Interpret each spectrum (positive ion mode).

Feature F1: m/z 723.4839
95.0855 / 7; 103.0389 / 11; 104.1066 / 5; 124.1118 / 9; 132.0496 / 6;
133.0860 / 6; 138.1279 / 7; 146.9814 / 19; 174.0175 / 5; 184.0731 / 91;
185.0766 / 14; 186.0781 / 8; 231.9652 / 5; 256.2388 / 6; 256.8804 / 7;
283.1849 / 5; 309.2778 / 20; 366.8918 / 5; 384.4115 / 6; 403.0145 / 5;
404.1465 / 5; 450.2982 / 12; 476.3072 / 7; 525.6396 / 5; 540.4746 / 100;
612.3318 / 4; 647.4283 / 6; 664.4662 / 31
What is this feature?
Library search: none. No formula scored well. By mass alone: 138.1279 C9H16N+, 124.1118 C8H14N+, 103.0389 C4H7O3+, 95.0855 C7H11+. RT 48.0 min.

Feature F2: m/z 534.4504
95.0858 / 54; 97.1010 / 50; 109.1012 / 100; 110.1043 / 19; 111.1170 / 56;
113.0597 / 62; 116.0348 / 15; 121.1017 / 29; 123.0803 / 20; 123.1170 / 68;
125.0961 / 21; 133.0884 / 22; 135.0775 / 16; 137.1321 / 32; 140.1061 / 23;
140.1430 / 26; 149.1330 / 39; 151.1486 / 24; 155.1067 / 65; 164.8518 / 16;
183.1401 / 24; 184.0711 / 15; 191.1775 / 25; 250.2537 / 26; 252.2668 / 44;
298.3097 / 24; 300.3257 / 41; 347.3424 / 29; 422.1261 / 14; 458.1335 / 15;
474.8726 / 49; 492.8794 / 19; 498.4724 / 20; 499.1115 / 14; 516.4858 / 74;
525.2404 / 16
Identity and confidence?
Main product ions: 155.1067 C9H15O2+, 123.1170 C9H15+, 113.0597 C6H9O2+, 109.1012 C8H13+. Ion formula probably C33H60NO4+. RT 47.6 min.

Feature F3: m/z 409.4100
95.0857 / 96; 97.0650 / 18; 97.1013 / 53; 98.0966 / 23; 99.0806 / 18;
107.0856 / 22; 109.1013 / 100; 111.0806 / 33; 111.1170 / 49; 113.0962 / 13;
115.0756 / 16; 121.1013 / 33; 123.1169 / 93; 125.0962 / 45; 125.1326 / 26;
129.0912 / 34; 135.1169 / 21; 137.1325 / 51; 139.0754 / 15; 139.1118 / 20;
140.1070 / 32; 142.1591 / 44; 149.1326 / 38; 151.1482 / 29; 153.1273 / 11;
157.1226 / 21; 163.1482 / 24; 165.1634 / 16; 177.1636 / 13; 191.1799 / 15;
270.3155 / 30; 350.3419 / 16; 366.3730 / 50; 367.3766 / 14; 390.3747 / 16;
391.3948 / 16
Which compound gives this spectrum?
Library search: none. No formula scored well. By mass alone: 149.1326 C11H17+, 142.1591 C9H20N+, 137.1325 C10H17+, 123.1169 C9H15+, 111.1170 C8H15+, 109.1013 C8H13+, 97.1013 C7H13+, 95.0857 C7H11+. RT 47.5 min.

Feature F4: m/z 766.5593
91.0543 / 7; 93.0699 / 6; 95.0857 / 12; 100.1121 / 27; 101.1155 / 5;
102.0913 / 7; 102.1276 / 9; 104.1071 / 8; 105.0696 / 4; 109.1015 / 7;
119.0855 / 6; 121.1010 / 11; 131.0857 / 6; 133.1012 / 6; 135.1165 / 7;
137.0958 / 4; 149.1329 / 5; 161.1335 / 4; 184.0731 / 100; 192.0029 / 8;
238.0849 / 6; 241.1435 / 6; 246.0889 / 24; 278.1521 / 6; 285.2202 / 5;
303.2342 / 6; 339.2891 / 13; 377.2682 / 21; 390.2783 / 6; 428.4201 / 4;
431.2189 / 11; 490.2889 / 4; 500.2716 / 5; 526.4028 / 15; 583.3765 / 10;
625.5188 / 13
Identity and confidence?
Ion formula probably C40H81NO10P+. A better scan would help confirm this. RT 48.3 min.

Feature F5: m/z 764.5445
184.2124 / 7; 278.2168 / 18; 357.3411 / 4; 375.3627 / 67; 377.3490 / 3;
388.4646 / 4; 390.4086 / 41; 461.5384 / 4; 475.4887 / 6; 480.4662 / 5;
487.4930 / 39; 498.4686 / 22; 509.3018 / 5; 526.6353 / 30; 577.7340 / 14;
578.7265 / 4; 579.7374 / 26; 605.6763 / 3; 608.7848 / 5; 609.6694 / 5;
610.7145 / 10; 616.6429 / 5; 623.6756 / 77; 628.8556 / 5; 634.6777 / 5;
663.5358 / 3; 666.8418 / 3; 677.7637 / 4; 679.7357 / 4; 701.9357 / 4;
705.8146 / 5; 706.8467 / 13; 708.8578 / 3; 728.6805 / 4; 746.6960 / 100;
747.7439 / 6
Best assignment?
Ion formula probably C40H79NO10P+. A better scan would help confirm this. RT 47.4 min.

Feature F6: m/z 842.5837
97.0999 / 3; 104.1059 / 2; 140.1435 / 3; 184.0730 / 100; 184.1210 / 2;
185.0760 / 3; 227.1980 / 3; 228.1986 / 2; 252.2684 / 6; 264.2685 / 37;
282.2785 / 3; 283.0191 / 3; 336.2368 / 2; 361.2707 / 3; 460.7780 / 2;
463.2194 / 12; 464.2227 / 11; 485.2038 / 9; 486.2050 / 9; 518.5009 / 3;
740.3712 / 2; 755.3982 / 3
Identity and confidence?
Ion formula probably C46H85NO10P+. A better scan would help confirm this. RT 47.6 min.

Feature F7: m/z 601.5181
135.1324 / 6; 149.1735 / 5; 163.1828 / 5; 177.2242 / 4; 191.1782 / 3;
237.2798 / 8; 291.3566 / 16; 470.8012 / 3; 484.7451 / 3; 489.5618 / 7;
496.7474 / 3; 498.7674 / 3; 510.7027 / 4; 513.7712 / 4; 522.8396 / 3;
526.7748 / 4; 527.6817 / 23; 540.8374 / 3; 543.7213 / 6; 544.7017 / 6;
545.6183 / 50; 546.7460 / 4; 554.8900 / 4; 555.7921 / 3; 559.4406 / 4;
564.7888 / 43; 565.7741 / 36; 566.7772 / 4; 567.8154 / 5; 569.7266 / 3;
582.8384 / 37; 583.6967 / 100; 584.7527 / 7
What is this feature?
Ion formula C39H69O4+; adduct and structure open. A better scan would help confirm this. Some main peaks are unassigned, so the spectrum may be mixed. RT 47.3 min.

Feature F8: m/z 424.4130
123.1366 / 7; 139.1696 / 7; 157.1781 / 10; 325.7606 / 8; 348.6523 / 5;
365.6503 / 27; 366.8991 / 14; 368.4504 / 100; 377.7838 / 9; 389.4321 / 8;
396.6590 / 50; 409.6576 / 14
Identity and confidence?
Ion formula probably C27H54NO2+. A better scan would help confirm this. Some main peaks are unassigned, so the spectrum may be mixed. RT 48.3 min.

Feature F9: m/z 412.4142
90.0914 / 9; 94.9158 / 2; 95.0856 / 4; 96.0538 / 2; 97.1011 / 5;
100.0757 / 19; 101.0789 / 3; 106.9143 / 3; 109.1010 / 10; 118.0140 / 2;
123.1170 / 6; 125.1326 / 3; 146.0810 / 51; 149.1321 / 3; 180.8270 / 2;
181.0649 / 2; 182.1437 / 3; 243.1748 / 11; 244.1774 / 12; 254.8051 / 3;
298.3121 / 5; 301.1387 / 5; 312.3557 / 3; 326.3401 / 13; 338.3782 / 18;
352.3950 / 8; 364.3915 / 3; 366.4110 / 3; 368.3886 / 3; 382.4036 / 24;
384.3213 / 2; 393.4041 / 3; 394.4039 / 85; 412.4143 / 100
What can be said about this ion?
Main product ions: 394.4039 C26H52NO+, 382.4036 C25H52NO+, 338.3782 C23H48N+, 326.3401 C21H44NO+, 109.1010 C8H13+, 100.0757 C5H10NO+. C26H54NO2+; most likely C26H53NO2 as [M+H]+. No structure assigned. RT 48.2 min.

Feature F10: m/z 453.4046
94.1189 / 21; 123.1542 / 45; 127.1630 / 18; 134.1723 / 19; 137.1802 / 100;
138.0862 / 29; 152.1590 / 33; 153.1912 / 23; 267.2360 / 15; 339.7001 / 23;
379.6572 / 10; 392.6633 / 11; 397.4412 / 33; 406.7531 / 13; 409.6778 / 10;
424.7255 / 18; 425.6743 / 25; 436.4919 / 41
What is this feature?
Ion formula C27H53N2O3+; adduct and structure open. A better scan would help confirm this. Some main peaks are unassigned, so the spectrum may be mixed. RT 48.1 min.

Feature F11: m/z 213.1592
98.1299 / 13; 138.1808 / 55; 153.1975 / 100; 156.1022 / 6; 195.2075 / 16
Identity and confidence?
Ion formula C11H21N2O2+; adduct and structure open. A better scan would help confirm this. Some main peaks are unassigned, so the spectrum may be mixed. RT 47.6 min.

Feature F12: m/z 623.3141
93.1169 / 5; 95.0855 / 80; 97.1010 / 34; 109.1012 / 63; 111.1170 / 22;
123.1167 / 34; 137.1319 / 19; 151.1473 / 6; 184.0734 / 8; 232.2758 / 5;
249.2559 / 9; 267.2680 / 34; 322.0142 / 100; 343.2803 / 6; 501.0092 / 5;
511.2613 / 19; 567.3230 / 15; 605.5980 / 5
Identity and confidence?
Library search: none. Formula candidates: C27H53NaO12P+ 0.09. By mass alone: 137.1319 C10H17+, 123.1167 C9H15+, 111.1170 C8H15+, 109.1012 C8H13+, 97.1010 C7H13+, 95.0855 C7H11+. RT 47.5 min.

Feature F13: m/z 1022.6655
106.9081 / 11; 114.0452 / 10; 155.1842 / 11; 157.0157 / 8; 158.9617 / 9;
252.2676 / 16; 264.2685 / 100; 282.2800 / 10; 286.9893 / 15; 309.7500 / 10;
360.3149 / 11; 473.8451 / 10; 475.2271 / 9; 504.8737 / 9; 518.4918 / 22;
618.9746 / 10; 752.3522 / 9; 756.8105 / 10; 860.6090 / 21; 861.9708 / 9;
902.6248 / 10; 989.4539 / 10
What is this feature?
C52H96NO18+; most likely C52H95NO18 as [M+H]+. No structure assigned. A better scan would help confirm this. RT 47.5 min.
Possible structures for C52H95NO18 [M+H]+ (probability): CCCCCCC=CCCCCCCCC(=O)NC(COC1OC(CO)C(OC2OC(CO)C(OC3OC(CO)C(O)C(O)C3O)C(O)C2O)C(O)C1O)C(O)C=CCCCCCCCCCCCCC: 0.09; CCCCCCCC=CCCCCCCCC(=O)NC(COC1OC(CO)C(OC2OC(CO)C(OC3OC(CO)C(O)C(O)C3O)C(O)C2O)C(O)C1O)C(O)C=CCCCCCCCCCCCC: 0.06; Gb3Cer d18:0/16:2, CCCC=CCC=CCCCCCCCC(=O)NC(COC1OC(CO)C(OC2OC(CO)C(OC3OC(CO)C(O)C(O)C3O)C(O)C2O)C(O)C1O)C(O)CCCCCCCCCCCCCCC: 0.04; CCCCC=CCCCCCCCC(=O)NC(COC1OC(CO)C(OC2OC(CO)C(OC3OC(CO)C(O)C(O)C3O)C(O)C2O)C(O)C1O)C(O)C=CCCCCCCCCCCCCCCC: 0.04; CCCC=CCCCCCCCC(=O)NC(COC1OC(CO)C(OC2OC(CO)C(OC3OC(CO)C(O)C(O)C3O)C(O)C2O)C(O)C1O)C(O)C=CCCCCCCCCCCCCCCCC: 0.04; other: 0.73

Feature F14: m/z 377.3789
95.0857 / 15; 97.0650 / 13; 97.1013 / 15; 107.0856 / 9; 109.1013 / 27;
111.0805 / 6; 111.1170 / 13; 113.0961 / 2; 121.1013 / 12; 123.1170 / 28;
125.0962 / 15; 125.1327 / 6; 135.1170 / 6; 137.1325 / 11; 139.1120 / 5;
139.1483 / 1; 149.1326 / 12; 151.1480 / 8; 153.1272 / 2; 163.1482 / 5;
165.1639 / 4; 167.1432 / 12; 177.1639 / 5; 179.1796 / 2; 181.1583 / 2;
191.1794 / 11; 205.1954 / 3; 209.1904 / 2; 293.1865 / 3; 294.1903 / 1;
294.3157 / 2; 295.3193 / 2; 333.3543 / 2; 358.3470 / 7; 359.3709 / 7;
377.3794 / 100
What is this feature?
Main product ions: 125.0962 C8H13O+, 123.1170 C9H15+, 109.1013 C8H13+, 95.0857 C7H11+. Ion formula probably C26H49O+. RT 47.5 min.

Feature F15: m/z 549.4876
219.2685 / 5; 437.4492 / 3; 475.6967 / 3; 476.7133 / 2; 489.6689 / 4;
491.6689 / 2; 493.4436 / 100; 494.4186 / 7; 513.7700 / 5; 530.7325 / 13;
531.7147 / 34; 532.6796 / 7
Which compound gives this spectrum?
Ion formula C35H65O4+; adduct and structure open. A better scan would help confirm this. RT 47.4 min.

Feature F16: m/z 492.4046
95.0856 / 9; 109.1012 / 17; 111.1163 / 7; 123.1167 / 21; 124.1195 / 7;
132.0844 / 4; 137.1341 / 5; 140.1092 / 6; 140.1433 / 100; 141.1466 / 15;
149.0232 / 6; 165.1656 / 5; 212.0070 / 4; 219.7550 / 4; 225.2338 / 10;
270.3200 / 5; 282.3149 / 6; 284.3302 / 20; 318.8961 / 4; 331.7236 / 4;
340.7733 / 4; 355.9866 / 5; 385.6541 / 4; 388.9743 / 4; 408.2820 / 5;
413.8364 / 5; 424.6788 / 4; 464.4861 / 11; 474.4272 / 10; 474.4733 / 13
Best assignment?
Assigned ions: 284.3302 C19H42N+, 140.1433 C9H18N+, 123.1167 C9H15+, 109.1012 C8H13+. Ion formula probably C30H54NO4+. RT 47.9 min.

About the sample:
Species: Homo sapiens
Instrument: LTQ Orbitrap Velos
Preparation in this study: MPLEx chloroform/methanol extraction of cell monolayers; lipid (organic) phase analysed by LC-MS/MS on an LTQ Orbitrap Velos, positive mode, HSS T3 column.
Run details: material: primary human airway epithelial cells; treatment: mock infection; time: 12 h; method: lipidomics LC-MS/MS positive mode, HSS T3 column, LTQ Orbitrap Velos
Project: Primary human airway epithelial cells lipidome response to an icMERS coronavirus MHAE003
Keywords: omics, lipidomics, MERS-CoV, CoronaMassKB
